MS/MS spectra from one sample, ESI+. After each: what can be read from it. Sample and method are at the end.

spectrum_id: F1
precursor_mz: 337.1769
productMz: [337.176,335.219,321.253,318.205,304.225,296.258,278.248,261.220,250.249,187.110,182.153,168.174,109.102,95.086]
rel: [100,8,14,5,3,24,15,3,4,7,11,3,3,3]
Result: Tentative composition C20H26NaO3+. Another ion of the same compound would help confirm this. Elutes at 379 s.

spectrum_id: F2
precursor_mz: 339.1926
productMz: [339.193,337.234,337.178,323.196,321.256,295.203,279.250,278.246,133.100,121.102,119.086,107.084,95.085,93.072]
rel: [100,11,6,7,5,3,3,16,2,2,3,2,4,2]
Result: Tentative composition C20H28NaO3+. Elutes at 383 s.

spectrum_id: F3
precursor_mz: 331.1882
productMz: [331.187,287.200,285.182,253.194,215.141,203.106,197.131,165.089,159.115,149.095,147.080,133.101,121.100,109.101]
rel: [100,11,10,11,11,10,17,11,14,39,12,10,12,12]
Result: C18H28NaO4+; most likely C18H28O4 as [M+Na]+. No structure assigned. Another ion of the same compound would help confirm this. Elutes at 386 s.

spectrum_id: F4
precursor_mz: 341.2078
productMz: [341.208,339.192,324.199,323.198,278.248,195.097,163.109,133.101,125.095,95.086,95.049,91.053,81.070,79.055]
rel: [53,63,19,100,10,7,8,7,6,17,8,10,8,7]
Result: C20H30NaO3+; most likely C20H30O3 as [M+Na]+. No structure assigned. This scan alone may not settle the call. Elutes at 386 s.

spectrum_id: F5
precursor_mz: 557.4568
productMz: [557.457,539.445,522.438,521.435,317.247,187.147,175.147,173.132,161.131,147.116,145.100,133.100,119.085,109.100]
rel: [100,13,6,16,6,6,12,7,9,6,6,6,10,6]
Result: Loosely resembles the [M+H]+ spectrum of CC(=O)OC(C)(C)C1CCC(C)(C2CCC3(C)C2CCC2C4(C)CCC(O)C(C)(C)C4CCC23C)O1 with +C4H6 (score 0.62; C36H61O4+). Tentative formulas, best first: C36H61O4+ (91% of fragment height). Losses from the precursor: H2O to 539.445, 2 H2O to 521.435. By mass alone: 173.132 C13H17+, 161.131 C12H17+, 119.085 C9H11+. Elutes at 396 s.

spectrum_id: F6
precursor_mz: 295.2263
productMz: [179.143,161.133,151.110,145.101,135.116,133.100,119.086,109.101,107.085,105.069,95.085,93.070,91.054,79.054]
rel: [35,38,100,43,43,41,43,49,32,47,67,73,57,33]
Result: C18H31O3+; most likely C18H30O3 as [M+H]+. No structure assigned. Elutes at 405 s.

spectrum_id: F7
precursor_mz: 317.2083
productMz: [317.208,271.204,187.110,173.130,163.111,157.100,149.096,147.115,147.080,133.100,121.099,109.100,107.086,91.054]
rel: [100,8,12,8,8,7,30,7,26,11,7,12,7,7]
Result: Tentatively the lipid FA 18:3;O (C18H30O3, [M+Na]+). Another ion of the same compound would help confirm this. Elutes at 407 s.

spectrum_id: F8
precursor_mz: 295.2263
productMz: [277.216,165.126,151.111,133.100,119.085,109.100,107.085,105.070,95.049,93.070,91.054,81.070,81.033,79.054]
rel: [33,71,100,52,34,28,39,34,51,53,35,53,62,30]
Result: Assigned ions: 165.126 C11H17O+, 151.111 C10H15O+, 95.049 C6H7O+, 93.070 C7H9+, 81.070 C6H9+, 81.033 C5H5O+. Likely the lipid FA 18:3;O (C18H30O3, [M+H]+). Elutes at 408 s.

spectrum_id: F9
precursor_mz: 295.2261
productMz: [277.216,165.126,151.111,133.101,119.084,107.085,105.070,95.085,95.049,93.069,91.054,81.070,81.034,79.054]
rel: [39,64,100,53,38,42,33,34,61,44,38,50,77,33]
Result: Likely the lipid FA 18:3;O (C18H30O3, [M+H]+). Elutes at 409 s.

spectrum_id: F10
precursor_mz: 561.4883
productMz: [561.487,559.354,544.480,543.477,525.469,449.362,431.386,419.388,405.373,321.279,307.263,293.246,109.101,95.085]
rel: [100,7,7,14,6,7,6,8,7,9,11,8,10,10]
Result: Tentative composition C36H65O4+. Class: Fatty Acyls. Elutes at 409 s.

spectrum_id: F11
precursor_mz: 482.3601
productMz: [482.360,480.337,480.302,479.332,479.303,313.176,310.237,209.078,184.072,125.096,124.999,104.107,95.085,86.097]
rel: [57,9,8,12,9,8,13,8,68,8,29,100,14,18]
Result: Likely the lipid LPC O-16:0 (C24H52NO6P, [M+H]+). This scan alone may not settle the call. Elutes at 411 s.

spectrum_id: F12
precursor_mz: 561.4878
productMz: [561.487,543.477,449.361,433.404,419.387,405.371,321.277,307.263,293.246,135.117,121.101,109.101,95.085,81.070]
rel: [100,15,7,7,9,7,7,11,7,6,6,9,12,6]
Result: Fragment formulas: 307.263 C20H35O2+, 109.101 C8H13+, 95.085 C7H11+. Tentative composition C36H65O4+. Elutes at 414 s.

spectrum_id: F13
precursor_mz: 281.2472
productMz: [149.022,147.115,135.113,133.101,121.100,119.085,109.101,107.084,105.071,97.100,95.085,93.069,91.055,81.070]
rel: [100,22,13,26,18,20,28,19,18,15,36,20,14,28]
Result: Ion formula C18H33O2+; adduct and structure open. Class: Fatty Acyls. Elutes at 416 s.

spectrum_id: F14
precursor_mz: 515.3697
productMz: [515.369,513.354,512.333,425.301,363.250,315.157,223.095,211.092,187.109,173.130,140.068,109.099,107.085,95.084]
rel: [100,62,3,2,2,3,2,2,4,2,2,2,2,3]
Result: Tentative composition C30H52NaO5+. Elutes at 418 s.

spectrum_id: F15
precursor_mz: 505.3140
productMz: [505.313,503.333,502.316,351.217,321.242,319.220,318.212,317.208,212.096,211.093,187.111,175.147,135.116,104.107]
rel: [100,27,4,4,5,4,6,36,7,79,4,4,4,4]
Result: Tentative composition C27H46NaO7+. Elutes at 422 s.

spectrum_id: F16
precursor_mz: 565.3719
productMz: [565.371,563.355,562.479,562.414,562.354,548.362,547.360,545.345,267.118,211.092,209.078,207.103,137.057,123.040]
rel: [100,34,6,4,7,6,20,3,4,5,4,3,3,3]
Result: Tentative composition C32H53O8+. Elutes at 433 s.

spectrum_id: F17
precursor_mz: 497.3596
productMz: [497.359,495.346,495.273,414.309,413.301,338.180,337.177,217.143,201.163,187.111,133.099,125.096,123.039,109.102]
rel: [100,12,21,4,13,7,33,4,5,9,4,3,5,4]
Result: By mass alone: 125.096 C8H13O+. Elutes at 434 s.

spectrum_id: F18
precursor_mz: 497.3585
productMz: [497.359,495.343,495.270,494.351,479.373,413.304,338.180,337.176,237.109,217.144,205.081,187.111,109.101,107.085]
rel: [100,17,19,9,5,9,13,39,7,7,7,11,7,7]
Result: By mass alone: 109.101 C8H13+, 107.085 C8H11+. Elutes at 435 s.

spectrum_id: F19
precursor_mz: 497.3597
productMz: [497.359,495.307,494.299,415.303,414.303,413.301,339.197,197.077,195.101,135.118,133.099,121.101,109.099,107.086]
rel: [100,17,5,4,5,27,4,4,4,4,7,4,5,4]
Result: By mass alone: 121.101 C9H13+. Elutes at 442 s.

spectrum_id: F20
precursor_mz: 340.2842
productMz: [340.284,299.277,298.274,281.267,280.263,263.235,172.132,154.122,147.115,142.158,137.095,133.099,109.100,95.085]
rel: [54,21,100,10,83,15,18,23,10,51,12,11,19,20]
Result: Assigned ions: 280.263 C18H34NO+, 154.122 C9H16NO+, 142.158 C9H20N+, 95.085 C7H11+. C20H38NO3+; most likely C20H37NO3 as [M+H]+. No structure assigned. Elutes at 443 s.

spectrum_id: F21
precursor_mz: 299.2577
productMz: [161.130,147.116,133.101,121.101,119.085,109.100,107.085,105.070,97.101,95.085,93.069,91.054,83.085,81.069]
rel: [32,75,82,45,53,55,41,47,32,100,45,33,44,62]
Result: Tentatively the lipid FA 18:1;O (C18H34O3, [M+H]+). Elutes at 443 s.

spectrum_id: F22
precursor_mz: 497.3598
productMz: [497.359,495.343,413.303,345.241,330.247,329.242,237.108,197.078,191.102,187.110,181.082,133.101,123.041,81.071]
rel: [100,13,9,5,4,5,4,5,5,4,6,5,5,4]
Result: Tentative formulas, best first: C30H50NaO4+ (69% of fragment height). Elutes at 444 s.

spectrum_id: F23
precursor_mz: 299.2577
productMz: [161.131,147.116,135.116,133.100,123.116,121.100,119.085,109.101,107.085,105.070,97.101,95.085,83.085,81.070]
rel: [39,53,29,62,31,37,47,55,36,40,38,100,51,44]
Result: Peaks explained: 109.101 C8H13+, 95.085 C7H11+. Tentatively the lipid FA 18:1;O (C18H34O3, [M+H]+). Elutes at 447 s.

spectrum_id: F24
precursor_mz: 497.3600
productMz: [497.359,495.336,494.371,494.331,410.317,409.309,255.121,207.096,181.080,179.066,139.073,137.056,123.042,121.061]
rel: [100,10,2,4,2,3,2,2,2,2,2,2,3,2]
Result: No annotation. Elutes at 474 s.

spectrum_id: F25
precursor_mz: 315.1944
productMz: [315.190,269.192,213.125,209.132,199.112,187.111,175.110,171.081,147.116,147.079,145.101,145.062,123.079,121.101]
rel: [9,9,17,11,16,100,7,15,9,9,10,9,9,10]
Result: Assigned ions: 209.132 C16H17+, 187.111 C13H15O+, 145.101 C11H13+, 121.101 C9H13+. [M+H]+ of C20H26O3; best candidate, uncertain: CC(C)c1ccc2c(c1)C(=O)CC1C(C)(C(=O)O)CCCC21C. Class: Prenol lipids. Elutes at 486 s.
Chance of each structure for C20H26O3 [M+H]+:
0.64 CC(C)c1ccc2c(c1)C(=O)CC1C(C)(C(=O)O)CCCC21C
0.06 CC(C)c1ccc2c(c1)C(=O)CC1C(C)(C)CCCC21C(=O)O
0.05 CC(C)c1ccc2c(c1)C(=O)CC1C(C)(OC=O)CCCC21C
0.04 CC(C)c1ccc2c(c1)CC(=O)C1C(C)(C(=O)O)CCCC21C
0.04 CC(C)c1ccc2c(c1)C(=O)CC1(C)C(C(=O)O)CCCC21C
0.17 none of these

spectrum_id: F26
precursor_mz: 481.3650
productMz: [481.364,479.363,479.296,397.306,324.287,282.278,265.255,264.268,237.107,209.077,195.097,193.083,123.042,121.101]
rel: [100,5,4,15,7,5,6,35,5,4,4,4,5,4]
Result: No annotation. Elutes at 498 s.

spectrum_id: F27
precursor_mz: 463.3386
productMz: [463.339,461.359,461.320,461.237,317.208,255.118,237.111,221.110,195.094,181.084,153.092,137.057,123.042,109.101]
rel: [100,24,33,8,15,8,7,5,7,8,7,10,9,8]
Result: By mass alone: 109.101 C8H13+. Elutes at 504 s.

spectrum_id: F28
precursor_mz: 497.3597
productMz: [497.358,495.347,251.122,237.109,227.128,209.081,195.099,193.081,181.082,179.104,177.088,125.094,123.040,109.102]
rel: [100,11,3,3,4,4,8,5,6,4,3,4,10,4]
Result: Tentative composition C30H50NaO4+. This scan alone may not settle the call. Elutes at 509 s.

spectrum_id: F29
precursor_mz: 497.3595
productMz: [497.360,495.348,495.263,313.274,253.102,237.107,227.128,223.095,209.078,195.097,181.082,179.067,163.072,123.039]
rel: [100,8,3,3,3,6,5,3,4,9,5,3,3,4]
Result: Tentative composition C30H50NaO4+. This scan alone may not settle the call. Elutes at 511 s.

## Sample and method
Organism or sample type: Mus musculus
Acquired on: maXis
Preparation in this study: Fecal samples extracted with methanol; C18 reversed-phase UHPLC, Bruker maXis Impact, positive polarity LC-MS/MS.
Sample: method: C18 RP-UHPLC, positive mode, maXis Impact; material: feces; extract: methanol
Title: SEED Mouse Fecal
Keywords: mouse, fecal, SEED
